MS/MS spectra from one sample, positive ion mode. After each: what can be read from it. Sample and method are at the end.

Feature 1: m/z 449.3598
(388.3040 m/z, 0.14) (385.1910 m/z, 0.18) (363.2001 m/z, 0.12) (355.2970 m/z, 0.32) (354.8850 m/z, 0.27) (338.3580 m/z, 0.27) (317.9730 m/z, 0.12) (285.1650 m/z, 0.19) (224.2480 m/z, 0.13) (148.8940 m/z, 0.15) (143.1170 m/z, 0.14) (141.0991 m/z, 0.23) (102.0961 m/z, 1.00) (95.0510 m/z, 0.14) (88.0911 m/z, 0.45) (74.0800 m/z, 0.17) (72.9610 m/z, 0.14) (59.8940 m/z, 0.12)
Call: Ion formula C26H50NaO4+; adduct and structure open. Another ion of the same compound would help confirm this. Some main peaks are unassigned, so the spectrum may be mixed. Eluted at 49.2 min.

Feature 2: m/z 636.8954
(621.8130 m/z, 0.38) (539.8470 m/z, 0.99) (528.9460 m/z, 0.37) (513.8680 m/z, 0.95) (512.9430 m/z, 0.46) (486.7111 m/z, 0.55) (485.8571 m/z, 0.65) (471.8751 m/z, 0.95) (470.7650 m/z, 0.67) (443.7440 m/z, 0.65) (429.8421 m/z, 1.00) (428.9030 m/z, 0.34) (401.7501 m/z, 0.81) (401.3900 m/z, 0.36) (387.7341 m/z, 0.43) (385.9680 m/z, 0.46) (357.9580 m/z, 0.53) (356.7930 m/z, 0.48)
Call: Likely inorganic or metal-containing ion. Eluted at 49.2 min.

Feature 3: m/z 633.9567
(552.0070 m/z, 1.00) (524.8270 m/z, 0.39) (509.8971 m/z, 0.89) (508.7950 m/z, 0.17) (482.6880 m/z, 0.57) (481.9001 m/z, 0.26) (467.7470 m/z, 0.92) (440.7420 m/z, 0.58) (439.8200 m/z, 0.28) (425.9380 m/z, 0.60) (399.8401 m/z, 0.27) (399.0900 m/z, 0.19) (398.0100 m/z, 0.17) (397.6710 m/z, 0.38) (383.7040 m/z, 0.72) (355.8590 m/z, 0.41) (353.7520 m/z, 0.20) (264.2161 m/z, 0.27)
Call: Likely inorganic or metal-containing ion. Eluted at 49.2 min.

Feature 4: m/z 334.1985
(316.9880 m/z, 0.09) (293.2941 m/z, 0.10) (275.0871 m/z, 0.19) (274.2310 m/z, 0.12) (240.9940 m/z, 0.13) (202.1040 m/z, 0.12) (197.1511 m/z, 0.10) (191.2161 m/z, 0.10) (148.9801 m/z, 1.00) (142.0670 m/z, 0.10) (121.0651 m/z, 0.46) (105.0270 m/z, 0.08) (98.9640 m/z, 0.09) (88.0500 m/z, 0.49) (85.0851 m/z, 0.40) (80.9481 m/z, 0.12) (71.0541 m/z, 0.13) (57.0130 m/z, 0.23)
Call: Best ion formula, uncertain: C17H29NNaO4+. Another ion of the same compound would help confirm this. Some main peaks are unassigned, so the spectrum may be mixed. Eluted at 49.1 min.

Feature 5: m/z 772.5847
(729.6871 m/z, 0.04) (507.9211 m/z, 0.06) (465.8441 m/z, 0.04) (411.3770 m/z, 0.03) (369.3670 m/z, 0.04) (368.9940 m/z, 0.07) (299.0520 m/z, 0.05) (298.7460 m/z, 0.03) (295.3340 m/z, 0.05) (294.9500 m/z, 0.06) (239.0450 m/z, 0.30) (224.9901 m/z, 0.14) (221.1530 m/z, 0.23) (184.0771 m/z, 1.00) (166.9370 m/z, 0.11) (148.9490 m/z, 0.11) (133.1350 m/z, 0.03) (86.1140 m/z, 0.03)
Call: Best ion formula, uncertain: C43H83NO8P+. Eluted at 49.2 min.

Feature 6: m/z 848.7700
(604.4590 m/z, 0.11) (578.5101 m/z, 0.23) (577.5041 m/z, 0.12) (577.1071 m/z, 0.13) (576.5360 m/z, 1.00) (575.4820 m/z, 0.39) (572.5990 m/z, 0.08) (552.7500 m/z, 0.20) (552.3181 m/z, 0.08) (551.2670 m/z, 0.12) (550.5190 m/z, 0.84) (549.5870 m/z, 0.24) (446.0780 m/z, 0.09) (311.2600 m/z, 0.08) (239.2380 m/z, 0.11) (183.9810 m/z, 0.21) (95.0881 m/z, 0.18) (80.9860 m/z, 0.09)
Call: Best ion formula, uncertain: C53H102NO6+. Eluted at 49.2 min.

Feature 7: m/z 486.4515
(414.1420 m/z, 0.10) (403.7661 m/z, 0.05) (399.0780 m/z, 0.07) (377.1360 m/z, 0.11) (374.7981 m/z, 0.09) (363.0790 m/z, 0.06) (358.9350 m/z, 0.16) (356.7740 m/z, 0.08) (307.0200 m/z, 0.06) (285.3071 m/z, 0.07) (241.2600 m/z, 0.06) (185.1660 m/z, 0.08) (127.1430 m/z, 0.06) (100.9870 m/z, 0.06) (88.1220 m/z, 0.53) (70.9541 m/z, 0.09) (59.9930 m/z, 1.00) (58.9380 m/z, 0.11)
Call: Best ion formula, uncertain: C29H60NO4+. Some main peaks are unassigned, so the spectrum may be mixed. Eluted at 49.2 min.

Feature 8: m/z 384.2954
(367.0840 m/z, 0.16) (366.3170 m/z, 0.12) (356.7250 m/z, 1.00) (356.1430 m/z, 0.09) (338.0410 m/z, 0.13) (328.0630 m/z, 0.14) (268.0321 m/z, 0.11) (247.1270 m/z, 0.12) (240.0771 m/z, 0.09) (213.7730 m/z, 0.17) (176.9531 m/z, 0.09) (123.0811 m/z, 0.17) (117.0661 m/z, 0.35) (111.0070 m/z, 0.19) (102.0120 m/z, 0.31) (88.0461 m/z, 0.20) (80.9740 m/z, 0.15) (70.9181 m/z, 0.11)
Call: No annotation. Eluted at 49.1 min.

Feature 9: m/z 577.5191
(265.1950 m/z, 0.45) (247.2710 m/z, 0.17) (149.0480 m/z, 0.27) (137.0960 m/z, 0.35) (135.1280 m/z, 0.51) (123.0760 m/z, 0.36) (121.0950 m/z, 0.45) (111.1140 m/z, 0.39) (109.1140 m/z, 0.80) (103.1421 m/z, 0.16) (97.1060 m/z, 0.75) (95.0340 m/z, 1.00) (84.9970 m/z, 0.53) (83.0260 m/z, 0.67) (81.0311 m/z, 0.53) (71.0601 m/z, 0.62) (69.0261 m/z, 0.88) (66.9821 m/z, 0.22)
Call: No annotation. Eluted at 49.1 min.

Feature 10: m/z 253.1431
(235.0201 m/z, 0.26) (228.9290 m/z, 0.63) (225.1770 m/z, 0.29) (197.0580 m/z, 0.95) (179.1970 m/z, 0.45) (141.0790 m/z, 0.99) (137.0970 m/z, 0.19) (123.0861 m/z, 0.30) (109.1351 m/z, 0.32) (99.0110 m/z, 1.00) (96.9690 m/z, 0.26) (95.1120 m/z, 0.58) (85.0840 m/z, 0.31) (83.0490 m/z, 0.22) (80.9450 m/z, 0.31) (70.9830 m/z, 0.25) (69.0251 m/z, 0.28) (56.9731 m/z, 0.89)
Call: Unknown. Eluted at 49.1 min.

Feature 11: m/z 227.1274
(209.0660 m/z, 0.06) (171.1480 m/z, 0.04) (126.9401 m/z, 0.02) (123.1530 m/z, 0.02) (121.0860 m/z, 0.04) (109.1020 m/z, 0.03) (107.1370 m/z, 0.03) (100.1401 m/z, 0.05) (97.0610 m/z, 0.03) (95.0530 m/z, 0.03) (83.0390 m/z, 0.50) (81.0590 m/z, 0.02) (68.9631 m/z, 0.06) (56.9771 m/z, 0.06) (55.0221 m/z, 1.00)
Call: Ion formula C12H19O4+; adduct and structure open. A better scan would help confirm this. Some main peaks are unassigned, so the spectrum may be mixed. Eluted at 49.2 min.

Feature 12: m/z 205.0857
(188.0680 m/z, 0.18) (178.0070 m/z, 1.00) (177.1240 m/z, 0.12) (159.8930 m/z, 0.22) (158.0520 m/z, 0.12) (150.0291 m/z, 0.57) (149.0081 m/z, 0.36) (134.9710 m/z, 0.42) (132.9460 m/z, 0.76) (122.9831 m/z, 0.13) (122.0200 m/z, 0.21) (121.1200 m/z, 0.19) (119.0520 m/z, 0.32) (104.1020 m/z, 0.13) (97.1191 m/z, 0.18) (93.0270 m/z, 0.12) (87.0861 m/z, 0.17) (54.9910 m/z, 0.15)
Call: Not annotated. Eluted at 49.2 min.

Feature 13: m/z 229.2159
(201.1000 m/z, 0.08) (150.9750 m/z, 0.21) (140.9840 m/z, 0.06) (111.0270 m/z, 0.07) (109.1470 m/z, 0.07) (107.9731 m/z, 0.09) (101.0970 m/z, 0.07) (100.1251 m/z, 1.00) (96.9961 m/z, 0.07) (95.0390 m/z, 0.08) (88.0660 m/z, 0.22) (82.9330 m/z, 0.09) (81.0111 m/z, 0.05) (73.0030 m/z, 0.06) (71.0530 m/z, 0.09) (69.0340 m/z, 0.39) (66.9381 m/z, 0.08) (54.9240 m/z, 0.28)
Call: Best ion formula, uncertain: C14H29O2+. Eluted at 49.1 min.
Candidates for C14H28O2 [M+H]+, with the chance of each: Ethyl dodecanoate, CCCCCCCCCCCC(=O)OCC 0.09; Hexyl octanoate, CCCCCCCC(=O)OCCCCCC 0.03; other 0.88

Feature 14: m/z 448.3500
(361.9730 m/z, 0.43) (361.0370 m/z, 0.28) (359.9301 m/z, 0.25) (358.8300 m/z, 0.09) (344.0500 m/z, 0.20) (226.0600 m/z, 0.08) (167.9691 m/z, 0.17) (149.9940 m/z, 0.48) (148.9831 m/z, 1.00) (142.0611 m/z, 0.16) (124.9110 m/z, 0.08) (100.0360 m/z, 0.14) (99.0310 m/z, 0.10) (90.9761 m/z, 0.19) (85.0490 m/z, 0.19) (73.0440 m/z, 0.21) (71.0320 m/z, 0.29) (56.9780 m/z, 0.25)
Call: No confident match or formula. Eluted at 49.2 min.

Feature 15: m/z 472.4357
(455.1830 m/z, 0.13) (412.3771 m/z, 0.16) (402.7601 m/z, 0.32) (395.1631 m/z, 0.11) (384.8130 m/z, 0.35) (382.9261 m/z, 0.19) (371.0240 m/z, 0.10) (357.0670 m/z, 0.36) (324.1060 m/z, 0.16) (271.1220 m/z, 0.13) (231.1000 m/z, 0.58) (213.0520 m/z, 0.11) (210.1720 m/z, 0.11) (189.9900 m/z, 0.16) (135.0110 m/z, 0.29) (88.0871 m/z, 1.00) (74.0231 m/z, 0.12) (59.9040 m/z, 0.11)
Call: Best ion formula, uncertain: C28H58NO4+. Some main peaks are unassigned, so the spectrum may be mixed. Eluted at 49.2 min.

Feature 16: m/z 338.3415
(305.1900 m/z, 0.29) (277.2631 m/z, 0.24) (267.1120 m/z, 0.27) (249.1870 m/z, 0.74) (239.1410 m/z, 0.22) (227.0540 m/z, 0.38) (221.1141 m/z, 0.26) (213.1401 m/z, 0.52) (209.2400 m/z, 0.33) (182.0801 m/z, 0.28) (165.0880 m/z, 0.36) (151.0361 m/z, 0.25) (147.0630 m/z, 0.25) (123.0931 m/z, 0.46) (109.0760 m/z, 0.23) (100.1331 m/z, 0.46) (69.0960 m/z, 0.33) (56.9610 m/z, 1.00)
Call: Unknown. Eluted at 49.1 min.

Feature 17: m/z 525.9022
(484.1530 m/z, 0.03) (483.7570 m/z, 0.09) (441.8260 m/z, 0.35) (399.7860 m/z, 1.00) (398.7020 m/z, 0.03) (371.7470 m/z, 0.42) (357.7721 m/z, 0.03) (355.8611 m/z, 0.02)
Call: Likely inorganic or metal-containing ion. Eluted at 49.2 min.

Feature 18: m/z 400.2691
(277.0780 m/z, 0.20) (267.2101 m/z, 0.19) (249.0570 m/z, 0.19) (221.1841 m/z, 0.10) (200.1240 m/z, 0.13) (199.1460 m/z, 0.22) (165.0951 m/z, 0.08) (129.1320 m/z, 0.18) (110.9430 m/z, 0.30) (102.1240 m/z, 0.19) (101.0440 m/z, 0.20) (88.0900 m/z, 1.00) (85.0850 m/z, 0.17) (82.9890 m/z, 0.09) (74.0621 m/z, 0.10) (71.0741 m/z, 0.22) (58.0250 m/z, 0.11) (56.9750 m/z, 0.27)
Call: Best ion formula, uncertain: C21H38NO6+. A better scan would help confirm this. Some main peaks are unassigned, so the spectrum may be mixed. Eluted at 49.2 min.

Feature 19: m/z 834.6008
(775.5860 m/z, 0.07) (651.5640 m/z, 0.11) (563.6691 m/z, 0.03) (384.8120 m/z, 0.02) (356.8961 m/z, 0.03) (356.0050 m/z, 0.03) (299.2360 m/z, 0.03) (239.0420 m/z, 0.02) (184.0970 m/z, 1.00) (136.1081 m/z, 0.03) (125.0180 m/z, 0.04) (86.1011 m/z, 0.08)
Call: Probably PC 40:6, C48H84NO8P, as [M+H]+. Eluted at 49.2 min.

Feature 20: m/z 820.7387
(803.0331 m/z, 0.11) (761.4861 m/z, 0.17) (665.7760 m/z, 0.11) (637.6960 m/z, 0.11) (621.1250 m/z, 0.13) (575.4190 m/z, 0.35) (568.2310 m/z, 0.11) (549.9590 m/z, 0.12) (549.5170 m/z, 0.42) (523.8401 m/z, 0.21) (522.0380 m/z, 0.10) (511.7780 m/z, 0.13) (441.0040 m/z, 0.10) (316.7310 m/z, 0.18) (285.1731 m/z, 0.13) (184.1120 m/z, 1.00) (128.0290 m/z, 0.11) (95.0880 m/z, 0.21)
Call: Best ion formula, uncertain: C51H98NO6+. Some main peaks are unassigned, so the spectrum may be mixed. Eluted at 49.1 min.

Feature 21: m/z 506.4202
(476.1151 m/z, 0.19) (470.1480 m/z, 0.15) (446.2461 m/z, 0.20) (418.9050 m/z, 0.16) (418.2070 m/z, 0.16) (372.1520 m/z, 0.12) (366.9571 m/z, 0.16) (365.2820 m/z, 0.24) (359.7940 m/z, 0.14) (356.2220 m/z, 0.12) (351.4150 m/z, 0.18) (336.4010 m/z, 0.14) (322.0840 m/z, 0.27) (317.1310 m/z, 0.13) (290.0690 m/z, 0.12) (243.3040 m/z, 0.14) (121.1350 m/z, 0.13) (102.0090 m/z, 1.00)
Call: Best ion formula, uncertain: C31H56NO4+. Some main peaks are unassigned, so the spectrum may be mixed. Eluted at 49.2 min.

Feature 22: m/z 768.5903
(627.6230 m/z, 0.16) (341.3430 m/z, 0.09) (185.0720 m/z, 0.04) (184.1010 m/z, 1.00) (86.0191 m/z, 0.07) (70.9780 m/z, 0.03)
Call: Probably PC 36:2, C44H84NO8P, as [M+H-H2O]+. Eluted at 49.2 min.

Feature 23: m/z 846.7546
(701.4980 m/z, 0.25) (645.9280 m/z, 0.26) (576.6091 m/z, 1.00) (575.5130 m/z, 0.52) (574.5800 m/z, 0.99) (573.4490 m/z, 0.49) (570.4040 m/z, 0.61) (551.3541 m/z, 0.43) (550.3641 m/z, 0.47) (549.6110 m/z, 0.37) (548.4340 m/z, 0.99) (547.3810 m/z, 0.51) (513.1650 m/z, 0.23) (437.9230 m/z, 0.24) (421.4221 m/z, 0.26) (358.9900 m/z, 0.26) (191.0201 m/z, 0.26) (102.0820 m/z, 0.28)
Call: Ion formula C53H100NO6+; adduct and structure open. Some main peaks are unassigned, so the spectrum may be mixed. Eluted at 49.1 min.

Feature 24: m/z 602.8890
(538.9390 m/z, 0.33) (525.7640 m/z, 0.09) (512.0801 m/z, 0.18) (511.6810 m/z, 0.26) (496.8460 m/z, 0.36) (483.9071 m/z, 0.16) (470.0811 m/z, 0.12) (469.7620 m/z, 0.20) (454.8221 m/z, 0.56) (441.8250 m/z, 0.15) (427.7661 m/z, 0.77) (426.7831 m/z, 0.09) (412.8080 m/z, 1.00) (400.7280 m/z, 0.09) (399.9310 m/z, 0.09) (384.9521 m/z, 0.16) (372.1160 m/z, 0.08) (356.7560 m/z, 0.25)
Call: Likely inorganic or metal-containing ion. Eluted at 49.1 min.

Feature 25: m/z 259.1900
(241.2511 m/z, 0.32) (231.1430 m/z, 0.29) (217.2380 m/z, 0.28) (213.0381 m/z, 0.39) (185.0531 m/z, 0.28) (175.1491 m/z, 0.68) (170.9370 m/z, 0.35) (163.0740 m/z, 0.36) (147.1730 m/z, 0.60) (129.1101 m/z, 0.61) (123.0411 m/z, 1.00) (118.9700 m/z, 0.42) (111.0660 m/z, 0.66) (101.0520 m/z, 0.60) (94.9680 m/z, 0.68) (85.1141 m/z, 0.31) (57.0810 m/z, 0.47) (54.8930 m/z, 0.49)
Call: Unknown. Eluted at 49.2 min.

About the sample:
Organism: Homo sapiens
Acquired on: Orbitrap Eclipse
Material: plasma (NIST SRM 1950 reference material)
Method: MS/MS in quadrupole linear ion trap
Dataset: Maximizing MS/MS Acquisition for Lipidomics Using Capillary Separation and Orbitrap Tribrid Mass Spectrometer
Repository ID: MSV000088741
